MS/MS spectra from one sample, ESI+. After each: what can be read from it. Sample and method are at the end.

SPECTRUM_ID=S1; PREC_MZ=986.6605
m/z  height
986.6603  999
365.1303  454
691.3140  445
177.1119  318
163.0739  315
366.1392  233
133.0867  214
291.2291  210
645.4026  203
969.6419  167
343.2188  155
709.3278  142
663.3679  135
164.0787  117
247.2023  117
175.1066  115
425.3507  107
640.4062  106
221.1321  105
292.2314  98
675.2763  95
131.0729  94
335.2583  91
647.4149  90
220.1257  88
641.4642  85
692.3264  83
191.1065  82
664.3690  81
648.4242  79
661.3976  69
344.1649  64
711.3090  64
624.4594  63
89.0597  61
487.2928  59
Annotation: Best ion formula, uncertain: C49H96NO18+. This scan alone may not settle the call. tR 430 s.

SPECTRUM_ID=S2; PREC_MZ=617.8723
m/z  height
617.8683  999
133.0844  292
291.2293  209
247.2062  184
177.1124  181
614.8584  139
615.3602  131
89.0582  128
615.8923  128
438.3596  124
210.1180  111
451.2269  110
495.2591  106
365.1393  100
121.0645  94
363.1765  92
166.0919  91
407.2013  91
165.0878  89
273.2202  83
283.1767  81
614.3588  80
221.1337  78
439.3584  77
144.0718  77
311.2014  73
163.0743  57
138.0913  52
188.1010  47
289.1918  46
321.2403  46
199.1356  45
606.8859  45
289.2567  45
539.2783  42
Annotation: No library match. No confident formula. Fragments with one fitting formula: 138.0913 C8H12NO+, 121.0645 C8H9O+. tR 424 s.

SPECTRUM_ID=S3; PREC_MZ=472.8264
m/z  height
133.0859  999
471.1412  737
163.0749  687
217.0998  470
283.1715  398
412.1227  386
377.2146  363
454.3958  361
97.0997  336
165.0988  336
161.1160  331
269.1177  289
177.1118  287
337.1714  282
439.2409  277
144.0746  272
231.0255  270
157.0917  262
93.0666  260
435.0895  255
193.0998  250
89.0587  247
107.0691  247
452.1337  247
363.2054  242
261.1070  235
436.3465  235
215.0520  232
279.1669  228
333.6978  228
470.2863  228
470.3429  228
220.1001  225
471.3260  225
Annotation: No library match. No confident formula. Fragments with one fitting formula: 133.0859 C6H13O3+, 89.0587 C4H9O2+. Often a marker: 133.0859 (polyethylene glycol unit), 89.0587 (polyethylene glycol unit); isomers are possible. tR 436 s.

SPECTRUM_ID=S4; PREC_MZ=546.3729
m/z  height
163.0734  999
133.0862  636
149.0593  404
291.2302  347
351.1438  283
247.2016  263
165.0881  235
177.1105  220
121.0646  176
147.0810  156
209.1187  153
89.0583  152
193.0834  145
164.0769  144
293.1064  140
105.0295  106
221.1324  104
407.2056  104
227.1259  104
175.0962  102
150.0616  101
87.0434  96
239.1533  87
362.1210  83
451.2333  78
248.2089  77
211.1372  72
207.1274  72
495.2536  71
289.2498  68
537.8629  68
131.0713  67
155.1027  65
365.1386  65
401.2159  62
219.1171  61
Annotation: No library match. No confident formula. Fragments with one fitting formula: 133.0862 C6H13O3+, 121.0646 C8H9O+, 87.0434 C4H7O2+. Often a marker: 133.0862 (polyethylene glycol unit); isomers are possible. tR 428 s.

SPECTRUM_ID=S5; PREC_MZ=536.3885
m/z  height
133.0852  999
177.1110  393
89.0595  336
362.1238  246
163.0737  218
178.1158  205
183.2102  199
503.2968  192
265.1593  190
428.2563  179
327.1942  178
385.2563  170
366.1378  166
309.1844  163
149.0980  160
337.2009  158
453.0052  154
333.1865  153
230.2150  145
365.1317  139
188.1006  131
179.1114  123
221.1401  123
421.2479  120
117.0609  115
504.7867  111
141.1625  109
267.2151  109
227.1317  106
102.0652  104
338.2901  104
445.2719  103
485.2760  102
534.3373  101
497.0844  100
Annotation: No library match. No confident formula. Fragments with one fitting formula: 141.1625 C10H21+, 102.0652 C3H8N3O+, 89.0595 C4H9O2+. Often a marker: 89.0595 (polyethylene glycol unit); isomers are possible. tR 437 s.

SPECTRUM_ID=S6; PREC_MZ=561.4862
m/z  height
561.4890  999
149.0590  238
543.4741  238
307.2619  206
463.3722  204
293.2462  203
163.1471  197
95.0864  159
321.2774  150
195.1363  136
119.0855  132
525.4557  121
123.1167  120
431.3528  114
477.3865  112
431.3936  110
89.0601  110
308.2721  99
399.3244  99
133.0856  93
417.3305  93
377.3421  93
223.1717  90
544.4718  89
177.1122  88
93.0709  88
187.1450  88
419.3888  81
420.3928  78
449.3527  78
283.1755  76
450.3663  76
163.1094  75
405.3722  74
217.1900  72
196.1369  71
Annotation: Best ion formula, uncertain: C36H65O4+. tR 435 s.
Assigned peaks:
m/z 119.0855 C9H11+
m/z 123.1167 C9H15+
m/z 149.0590 C9H9O2+
m/z 163.1471 C12H19+
m/z 293.2462 C19H33O2+
m/z 307.2619 C20H35O2+
m/z 321.2774 C21H37O2+
m/z 377.3421 C25H45O2+ (C11H20O2 lost)
m/z 405.3722 C27H49O2+ (C9H16O2 lost)
m/z 419.3888 C28H51O2+ (C8H14O2 lost)
m/z 431.3528 C28H47O3+ (C8H18O lost)
m/z 543.4741 C36H63O3+ (H2O lost)
m/z 561.4890 C36H65O4+ precursor

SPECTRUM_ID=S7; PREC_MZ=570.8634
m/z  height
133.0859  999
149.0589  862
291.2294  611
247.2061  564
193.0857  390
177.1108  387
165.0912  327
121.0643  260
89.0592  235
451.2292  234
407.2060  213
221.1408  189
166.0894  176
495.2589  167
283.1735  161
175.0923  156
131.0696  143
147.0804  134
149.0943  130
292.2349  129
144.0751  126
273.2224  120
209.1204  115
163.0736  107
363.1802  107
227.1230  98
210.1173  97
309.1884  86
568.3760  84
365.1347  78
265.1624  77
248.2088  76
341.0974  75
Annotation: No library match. No confident formula. Fragments with one fitting formula: 165.0912 C10H13O2+, 133.0859 C6H13O3+, 89.0592 C4H9O2+. Often a marker: 133.0859 (polyethylene glycol unit), 89.0592 (polyethylene glycol unit); isomers are possible. tR 426 s.

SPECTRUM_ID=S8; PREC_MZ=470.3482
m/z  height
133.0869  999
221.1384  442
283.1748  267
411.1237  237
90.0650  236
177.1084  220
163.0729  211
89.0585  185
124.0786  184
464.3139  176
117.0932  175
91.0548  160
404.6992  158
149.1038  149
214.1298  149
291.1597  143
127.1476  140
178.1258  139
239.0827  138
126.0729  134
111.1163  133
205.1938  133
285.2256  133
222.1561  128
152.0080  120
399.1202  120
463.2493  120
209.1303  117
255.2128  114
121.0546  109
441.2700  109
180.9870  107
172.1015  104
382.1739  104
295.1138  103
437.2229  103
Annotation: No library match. No confident formula. Fragments with one fitting formula: 127.1476 C9H19+, 111.1163 C8H15+. tR 437 s.

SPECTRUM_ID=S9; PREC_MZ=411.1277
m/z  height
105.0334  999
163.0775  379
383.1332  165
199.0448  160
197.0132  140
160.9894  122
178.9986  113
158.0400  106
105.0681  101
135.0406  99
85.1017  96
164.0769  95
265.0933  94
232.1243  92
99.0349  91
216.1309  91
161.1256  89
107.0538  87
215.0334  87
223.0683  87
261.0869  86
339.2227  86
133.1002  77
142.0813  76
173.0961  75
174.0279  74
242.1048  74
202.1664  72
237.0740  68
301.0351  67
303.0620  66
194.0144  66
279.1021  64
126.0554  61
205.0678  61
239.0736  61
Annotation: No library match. No confident formula. Mass differences fit CO to 383.1332. Fragments with one fitting formula: 133.1002 C10H13+, 126.0554 C6H8NO2+, 85.1017 C6H13+. tR 431 s.

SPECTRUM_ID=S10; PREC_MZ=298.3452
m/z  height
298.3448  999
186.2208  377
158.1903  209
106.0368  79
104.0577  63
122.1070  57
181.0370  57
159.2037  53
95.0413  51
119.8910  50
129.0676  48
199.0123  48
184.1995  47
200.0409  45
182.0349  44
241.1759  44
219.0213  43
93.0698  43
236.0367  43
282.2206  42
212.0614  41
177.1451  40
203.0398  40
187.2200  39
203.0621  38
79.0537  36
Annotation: The ion is C20H44N+. tR 428 s.

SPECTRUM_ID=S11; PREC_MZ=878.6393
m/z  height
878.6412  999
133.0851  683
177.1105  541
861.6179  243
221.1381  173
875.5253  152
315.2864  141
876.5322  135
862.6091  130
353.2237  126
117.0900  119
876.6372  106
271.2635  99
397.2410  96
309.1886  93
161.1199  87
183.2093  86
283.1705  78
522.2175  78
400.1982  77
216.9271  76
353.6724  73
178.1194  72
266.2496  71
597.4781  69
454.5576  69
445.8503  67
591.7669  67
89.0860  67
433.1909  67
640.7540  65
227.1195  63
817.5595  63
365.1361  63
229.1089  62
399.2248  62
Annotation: Best ion formula, uncertain: C43H92NO16+. tR 435 s.

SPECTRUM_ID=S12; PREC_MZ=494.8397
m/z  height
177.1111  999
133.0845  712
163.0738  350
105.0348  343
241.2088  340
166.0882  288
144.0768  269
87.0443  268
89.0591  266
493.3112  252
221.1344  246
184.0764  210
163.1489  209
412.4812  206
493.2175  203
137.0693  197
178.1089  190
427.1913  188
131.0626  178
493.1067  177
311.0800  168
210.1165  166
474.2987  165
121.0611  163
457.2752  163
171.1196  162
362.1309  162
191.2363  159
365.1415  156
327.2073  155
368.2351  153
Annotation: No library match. No confident formula. Fragments with one fitting formula: 89.0591 C4H9O2+, 87.0443 C4H7O2+. Often a marker: 89.0591 (polyethylene glycol unit); isomers are possible. tR 434 s.

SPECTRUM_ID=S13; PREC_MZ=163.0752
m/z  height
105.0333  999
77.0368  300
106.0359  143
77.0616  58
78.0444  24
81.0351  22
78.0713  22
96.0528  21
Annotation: Likely formula C10H10O2 ([M+H]+, ion C10H11O2+). This scan alone may not settle the call. tR 426 s.
Candidates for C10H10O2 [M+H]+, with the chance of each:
Benzoylacetone, CC(=O)CC(=O)c1ccccc1: 35%
[6-(2-methoxyethenyl)cyclohexa-2,4-dien-1-ylidene]methanone, COC=CC1C=CC=CC1=C=O: 13%
1-(7-methoxycyclohepta-1,3,4,6-tetraen-1-yl)ethanone, COC1=CC=C=CC=C1C(C)=O: 11%
not listed: 41%
Assigned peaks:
m/z 105.0333 C7H5O+ (C3H6O lost)

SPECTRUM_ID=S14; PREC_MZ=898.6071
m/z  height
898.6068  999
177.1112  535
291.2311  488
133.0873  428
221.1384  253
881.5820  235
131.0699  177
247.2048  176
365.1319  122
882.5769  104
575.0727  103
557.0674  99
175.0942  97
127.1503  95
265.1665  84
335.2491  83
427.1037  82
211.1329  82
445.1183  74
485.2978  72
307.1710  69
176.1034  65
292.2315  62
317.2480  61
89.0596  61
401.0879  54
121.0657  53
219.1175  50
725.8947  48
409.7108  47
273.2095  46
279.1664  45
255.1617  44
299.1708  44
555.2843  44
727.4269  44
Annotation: Best ion formula, uncertain: C45H88NO16+. This scan alone may not settle the call. tR 431 s.
Assigned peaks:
m/z 89.0596 C4H9O2+
m/z 131.0699 C6H11O3+
m/z 177.1112 C8H17O4+
m/z 211.1329 C12H19O3+
m/z 221.1384 C10H21O5+
m/z 247.2048 C17H27O+
m/z 265.1665 C15H23NO3+•
m/z 291.2311 C19H31O2+
m/z 317.2480 C21H33O2+
m/z 445.1183 C15H25O15+
m/z 485.2978 C25H43NO8+•
m/z 881.5820 C45H85O16+ (NH3 lost)
m/z 882.5769 C44H84NO16+ (CH4 lost)
m/z 898.6068 C45H88NO16+ precursor

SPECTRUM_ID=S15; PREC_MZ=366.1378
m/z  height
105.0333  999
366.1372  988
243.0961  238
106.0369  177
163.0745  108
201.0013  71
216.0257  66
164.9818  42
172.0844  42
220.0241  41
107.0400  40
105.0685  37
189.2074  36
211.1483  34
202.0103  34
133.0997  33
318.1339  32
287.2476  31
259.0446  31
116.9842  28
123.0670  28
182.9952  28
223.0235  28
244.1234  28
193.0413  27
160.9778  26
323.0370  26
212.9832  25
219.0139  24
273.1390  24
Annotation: Best ion formula, uncertain: C14H24NO10+. Possibly formed in the source. tR 427 s.
Assigned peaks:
m/z 105.0333 C7H5O+
m/z 163.0745 C10H11O2+
m/z 366.1372 C14H24NO10+ precursor

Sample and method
Species: Homo sapiens
Mass spectrometer: maXis
Study design: Swab samples from pediatric cystic fibrosis patients were profiled by LC-MS/MS for metabolomics.
Method: maXis LC-MS/MS
Clinical group: pediatric cystic fibrosis
Data set: Pediatric CF samples
